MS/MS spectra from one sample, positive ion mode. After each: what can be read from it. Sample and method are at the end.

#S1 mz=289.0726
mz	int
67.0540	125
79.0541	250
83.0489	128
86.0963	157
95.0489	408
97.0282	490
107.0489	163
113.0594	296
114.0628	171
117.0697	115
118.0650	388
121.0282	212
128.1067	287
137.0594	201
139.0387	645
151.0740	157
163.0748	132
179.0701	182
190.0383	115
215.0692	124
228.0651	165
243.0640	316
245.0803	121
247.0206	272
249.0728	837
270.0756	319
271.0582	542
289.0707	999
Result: Low-mass fragments fit 139.0387 C7H7O3+, 118.0650 C8H8N+, 117.0697 C9H9+, 113.0594 C6H9O2+, 107.0489 C7H7O+, 97.0282 C5H5O2+, 95.0489 C6H7O+, 86.0963 C5H12N+, 83.0489 C5H7O+, 79.0541 C6H7+, 67.0540 C5H7+. No formula scored well. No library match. RT = 1.7 min

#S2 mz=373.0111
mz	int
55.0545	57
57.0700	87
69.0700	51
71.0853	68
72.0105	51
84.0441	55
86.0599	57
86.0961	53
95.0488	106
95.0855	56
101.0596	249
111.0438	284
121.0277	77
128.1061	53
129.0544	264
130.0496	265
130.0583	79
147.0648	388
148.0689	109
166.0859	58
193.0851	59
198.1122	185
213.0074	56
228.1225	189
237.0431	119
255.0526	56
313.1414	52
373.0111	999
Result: Low-mass fragments fit 147.0648 C6H11O4+, 130.0496 C5H8NO3+, 129.0544 C6H9O3+, 111.0438 C6H7O2+, 101.0596 C5H9O2+, 95.0855 C7H11+, 95.0488 C6H7O+, 86.0961 C5H12N+, 86.0599 C4H8NO+, 84.0441 C4H6NO+, 71.0853 C5H11+, 69.0700 C5H9+, 57.0700 C4H9+, 55.0545 C4H7+. No formula scored well. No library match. RT = 1.7 min

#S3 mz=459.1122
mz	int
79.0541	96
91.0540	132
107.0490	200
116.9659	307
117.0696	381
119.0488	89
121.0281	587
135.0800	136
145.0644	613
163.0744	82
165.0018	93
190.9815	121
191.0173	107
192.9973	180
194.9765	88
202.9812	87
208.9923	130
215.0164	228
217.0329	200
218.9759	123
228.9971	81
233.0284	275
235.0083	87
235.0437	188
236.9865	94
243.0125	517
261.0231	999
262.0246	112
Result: Reads as calcium adduct ion (CaC14H26N3O10Na+). RT = 1.7 min

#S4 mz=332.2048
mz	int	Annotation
67.0542	78	C5H7+
79.0543	172	C6H7+
81.0698	144	C6H9+
93.0334	161	C6H5O+
93.0698	120	C7H9+
95.0490	445	C6H7O+
95.0854	156	C7H11+
97.0283	798	C5H5O2+
107.0490	114	C7H7O+
109.0278	218	C6H5O2+
111.0438	134	C6H7O2+
121.0283	138	C7H5O2+
121.0648	131	C8H9O+
123.0438	140	C7H7O2+
123.0803	136	C8H11O+
135.0439	173	C8H7O2+ (loss of C8H23NO4)
137.0232	129	C7H5O3+ (loss of C9H25NO3)
139.0387	999	C7H7O3+ (loss of C9H23NO3)
149.0592	321	C9H9O2+ (loss of C7H21NO4)
151.0749	194	C9H11O2+ (loss of C7H19NO4)
153.0544	123	C8H9O3+ (loss of C8H21NO3)
155.0338	285	C7H7O4+ (loss of C9H23NO2)
177.0539	248	C10H9O3+ (loss of C6H21NO3)
187.1438	387
195.0646	258
268.0469	212
286.0576	179
291.0624	226
Result: Ion C16H30NO6+, likely [M+NH4]+ of C16H26O6; structure open. RT = 1.7 min

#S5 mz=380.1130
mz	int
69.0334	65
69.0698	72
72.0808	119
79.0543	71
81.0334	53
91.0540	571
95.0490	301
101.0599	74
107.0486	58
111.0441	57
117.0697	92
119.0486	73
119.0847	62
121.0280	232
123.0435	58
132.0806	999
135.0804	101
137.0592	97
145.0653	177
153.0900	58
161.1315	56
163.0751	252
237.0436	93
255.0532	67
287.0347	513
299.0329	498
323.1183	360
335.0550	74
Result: Low-mass fragments fit 135.0804 C9H11O+, 132.0806 C9H10N+, 123.0435 C7H7O2+, 117.0697 C9H9+, 111.0441 C6H7O2+, 107.0486 C7H7O+, 101.0599 C5H9O2+, 95.0490 C6H7O+, 91.0540 C7H7+, 81.0334 C5H5O+, 79.0543 C6H7+, 72.0808 C4H10N+, 69.0698 C5H9+, 69.0334 C4H5O+. Ranked ion formulas (unconfirmed): C19H20ClN3NaO2+ (100% of fragment height). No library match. RT = 1.7 min

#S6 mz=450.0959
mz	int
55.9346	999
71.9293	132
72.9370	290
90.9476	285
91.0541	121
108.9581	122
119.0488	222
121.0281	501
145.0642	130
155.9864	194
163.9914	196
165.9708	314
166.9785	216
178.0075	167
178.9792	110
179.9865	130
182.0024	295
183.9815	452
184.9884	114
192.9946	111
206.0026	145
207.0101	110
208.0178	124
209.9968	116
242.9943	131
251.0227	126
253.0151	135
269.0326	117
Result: Low-mass fragments fit 91.0541 C7H7+. No formula scored well. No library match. RT = 1.7 min

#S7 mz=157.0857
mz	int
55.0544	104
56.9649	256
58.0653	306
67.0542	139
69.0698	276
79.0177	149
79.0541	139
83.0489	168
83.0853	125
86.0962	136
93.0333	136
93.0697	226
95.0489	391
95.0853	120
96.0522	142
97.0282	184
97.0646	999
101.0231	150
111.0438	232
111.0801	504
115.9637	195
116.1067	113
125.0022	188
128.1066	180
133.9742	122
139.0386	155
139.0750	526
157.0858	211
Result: Losses from the precursor: H2O to 139.0750, CH2O2 to 111.0801, C2H6O to 111.0438, C2H4O2 to 97.0646. Low-mass fragments fit 111.0801 C7H11O+, 111.0438 C6H7O2+, 101.0231 C4H5O3+, 97.0646 C6H9O+, 97.0282 C5H5O2+, 95.0853 C7H11+, 95.0489 C6H7O+, 93.0697 C7H9+, 83.0853 C6H11+, 83.0489 C5H7O+, 79.0541 C6H7+, 69.0698 C5H9+, 67.0542 C5H7+, 55.0544 C4H7+. No formula scored well. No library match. RT = 1.7 min

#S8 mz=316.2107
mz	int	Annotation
56.9649	26
62.0601	60	C2H8NO+
67.0542	29
72.0807	33
81.0697	59	C6H9+
84.0807	33
86.0962	39
102.0911	999	C5H12NO+
103.0944	33
115.0387	42	C5H7O3+
116.1068	51	C6H14NO+
118.0649	45	C8H8N+ (loss of C8H22O5)
123.1166	231	C9H15+ (loss of C7H15NO5)
128.1067	40
130.0648	49	C9H8N+ (loss of C7H22O5)
137.0359	27
163.0747	27
176.0916	30
178.0415	43
190.0858	33
216.1226	88	C10H18NO4+ (loss of C6H12O)
237.0428	58
245.0239	44
255.0529	37
257.0234	62
287.0341	138
299.0339	113
316.2109	569	precursor
Result: Tentatively COC(=O)CCC(=O)OCCN1C(C)(C)CC(O)CC1(C)C or a related isomer (C16H29NO5, [M+H]+). RT = 1.7 min.
Structure candidates for C16H29NO5 [M+H]+, most likely first: 0.12 COC(=O)CCC(=O)OCCN1C(C)(C)CC(O)CC1(C)C | 0.03 C=C(CC(=O)OC)OOCCN1C(C)(C)CC(O)CC1(C)C | 0.85 not listed

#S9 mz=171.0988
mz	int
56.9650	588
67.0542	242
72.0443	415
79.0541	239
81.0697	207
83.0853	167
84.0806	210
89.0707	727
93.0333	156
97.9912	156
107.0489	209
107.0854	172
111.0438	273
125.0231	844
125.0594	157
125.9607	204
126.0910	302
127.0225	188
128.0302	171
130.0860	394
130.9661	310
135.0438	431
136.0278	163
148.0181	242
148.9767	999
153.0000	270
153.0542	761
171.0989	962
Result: Low-mass fragments fit 130.0860 C6H12NO2+, 126.0910 C7H12NO+, 125.0594 C7H9O2+, 111.0438 C6H7O2+. No formula scored well. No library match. RT = 1.7 min

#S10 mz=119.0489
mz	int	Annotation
65.0386	58	C5H5+ (loss of C3H2O)
91.0540	999	C7H7+ (loss of CO)
92.0492	205
92.0573	45
95.0489	21
119.0489	582	precursor
Result: Ion formula C8H7O+; adduct and structure open. RT = 1.7 min.
Structure candidates for C8H8O2 [M+H-H2O]+, most likely first: 0.30 Phenylacetic acid, O=C(O)Cc1ccccc1 | 0.70 not listed

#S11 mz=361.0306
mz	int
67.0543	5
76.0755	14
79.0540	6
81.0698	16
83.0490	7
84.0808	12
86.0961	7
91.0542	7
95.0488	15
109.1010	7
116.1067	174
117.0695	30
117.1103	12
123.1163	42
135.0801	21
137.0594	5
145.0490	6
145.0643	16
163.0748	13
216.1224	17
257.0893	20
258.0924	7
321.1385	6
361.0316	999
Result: Low-mass fragments fit 135.0801 C9H11O+, 123.1163 C9H15+, 117.0695 C9H9+, 116.1067 C6H14NO+, 95.0488 C6H7O+, 84.0808 C5H10N+, 81.0698 C6H9+, 76.0755 C3H10NO+. No formula scored well. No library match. RT = 1.7 min

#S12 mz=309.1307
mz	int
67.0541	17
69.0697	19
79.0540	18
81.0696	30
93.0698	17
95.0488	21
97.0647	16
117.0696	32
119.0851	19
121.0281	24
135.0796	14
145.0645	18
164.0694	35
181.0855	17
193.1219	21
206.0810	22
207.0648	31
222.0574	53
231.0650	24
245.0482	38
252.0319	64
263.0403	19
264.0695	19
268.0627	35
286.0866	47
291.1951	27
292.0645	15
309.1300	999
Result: Reads as calcium adduct ion (CaC14H25N2OS+). RT = 1.8 min

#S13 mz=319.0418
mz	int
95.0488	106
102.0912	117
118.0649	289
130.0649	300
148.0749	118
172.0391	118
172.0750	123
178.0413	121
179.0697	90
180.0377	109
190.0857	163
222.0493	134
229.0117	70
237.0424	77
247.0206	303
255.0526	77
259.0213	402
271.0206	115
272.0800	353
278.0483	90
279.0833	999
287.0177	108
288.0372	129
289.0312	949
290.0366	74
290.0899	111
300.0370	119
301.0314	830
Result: Ion C13H12NaO8+, likely [M+Na]+ of C13H12O8; structure open. RT = 1.8 min

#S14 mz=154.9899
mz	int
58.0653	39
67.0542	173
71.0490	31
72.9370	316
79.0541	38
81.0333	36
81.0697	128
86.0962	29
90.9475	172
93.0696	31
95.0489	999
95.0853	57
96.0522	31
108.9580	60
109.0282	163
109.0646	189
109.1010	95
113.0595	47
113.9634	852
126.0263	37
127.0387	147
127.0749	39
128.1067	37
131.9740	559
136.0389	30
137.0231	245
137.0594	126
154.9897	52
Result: Reads as iron adduct ion (FeC4H7N2O+). A better scan would help confirm this. RT = 1.8 min

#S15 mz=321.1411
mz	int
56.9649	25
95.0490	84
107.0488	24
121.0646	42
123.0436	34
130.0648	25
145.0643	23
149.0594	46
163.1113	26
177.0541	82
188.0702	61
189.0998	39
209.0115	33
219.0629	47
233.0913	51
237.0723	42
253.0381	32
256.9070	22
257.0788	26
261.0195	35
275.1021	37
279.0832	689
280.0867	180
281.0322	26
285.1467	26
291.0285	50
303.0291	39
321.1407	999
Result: Tentative composition C14H22N2NaO5+. Another ion of the same compound would help confirm this. RT = 1.8 min

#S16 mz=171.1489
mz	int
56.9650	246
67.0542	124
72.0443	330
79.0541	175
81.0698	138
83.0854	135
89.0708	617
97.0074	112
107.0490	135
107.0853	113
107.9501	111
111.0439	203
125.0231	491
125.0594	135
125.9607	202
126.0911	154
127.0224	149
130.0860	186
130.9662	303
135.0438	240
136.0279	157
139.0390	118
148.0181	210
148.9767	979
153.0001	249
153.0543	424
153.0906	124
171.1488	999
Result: Ion formula C9H19N2O+; adduct and structure open. A better scan would help confirm this. Some main peaks are unassigned, so the spectrum may be mixed. RT = 1.8 min

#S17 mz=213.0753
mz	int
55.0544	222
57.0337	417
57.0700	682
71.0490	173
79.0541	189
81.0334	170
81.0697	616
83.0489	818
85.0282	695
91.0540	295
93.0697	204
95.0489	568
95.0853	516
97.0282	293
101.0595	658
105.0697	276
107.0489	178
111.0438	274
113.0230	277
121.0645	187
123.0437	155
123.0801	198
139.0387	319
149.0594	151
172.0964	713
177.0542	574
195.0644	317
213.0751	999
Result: Losses from the precursor: H2O to 195.0644, 2 H2O to 177.0542, CH2O2 + H2O to 149.0594, C5H8O4 to 81.0334. Low-mass fragments fit 139.0387 C7H7O3+, 123.0801 C8H11O+, 123.0437 C7H7O2+, 121.0645 C8H9O+, 113.0230 C5H5O3+, 111.0438 C6H7O2+, 107.0489 C7H7O+, 105.0697 C8H9+, 101.0595 C5H9O2+, 97.0282 C5H5O2+, 95.0853 C7H11+, 95.0489 C6H7O+, 93.0697 C7H9+, 91.0540 C7H7+, 85.0282 C4H5O2+, 83.0489 C5H7O+, 81.0697 C6H9+, 81.0334 C5H5O+, 79.0541 C6H7+, 71.0490 C4H7O+, 57.0700 C4H9+, 57.0337 C3H5O+, 55.0544 C4H7+. No formula scored well. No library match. RT = 1.8 min

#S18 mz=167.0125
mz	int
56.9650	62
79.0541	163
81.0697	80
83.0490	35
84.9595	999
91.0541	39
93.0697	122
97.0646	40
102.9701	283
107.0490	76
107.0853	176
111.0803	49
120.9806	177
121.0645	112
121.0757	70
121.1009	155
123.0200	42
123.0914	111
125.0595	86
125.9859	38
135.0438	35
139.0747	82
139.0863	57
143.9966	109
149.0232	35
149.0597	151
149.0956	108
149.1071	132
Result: Reads as calcium adduct ion (CaC5H7N2O2+). A better scan would help confirm this. RT = 1.8 min

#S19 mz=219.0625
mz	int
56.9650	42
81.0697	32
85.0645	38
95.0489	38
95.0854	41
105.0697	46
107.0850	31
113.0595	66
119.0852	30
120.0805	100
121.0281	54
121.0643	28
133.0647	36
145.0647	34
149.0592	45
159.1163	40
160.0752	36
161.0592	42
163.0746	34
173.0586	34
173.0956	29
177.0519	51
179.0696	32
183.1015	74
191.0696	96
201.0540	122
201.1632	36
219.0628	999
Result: Losses from the precursor: C2H2O to 177.0519. Low-mass fragments fit 121.0643 C8H9O+, 119.0852 C9H11+, 113.0595 C6H9O2+, 107.0850 C8H11+, 105.0697 C8H9+, 95.0854 C7H11+, 95.0489 C6H7O+, 85.0645 C5H9O+, 81.0697 C6H9+. No formula scored well. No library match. RT = 1.8 min

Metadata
Organism: Alternaria
Acquired on: Q Exactive
Sample: method: C18 reverse phase, positive ESI, Q Exactive; extract: ethyl acetate; time: 3 weeks; material: fungal culture extract
Dataset: Chemical and Genetic Fungal Diversity
Tags: LCMS, ALTERNARIA
Accession: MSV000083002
